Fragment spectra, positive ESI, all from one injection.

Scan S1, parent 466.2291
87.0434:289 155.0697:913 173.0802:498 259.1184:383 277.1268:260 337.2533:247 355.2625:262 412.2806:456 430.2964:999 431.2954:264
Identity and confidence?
Low-mass fragments fit 155.0697 C8H11O3+, 87.0434 C4H7O2+. No formula scored well. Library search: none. Retention time: 3.1 min.

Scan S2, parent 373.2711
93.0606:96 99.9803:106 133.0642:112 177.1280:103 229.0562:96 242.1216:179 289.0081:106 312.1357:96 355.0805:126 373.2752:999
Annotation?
No formula scored well. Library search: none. Retention time: 3.9 min.

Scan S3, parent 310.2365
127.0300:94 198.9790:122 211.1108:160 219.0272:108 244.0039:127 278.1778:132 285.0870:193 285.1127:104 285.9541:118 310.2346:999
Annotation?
Ion formula probably C16H33NNaO3+. This ion alone may not settle the call. Retention time: 4.0 min.

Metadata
Organism listed for the study: Homo sapiens
Mass spectrometer: maXis
Method: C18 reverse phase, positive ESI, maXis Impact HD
Medium: brain heart infusion broth
Strain: Peptoniphilus sp. BV3AC2
Setting: anaerobic
Material: culture supernatant
Extract: SPE, 100% methanol elution
Study: HMP cultures full set
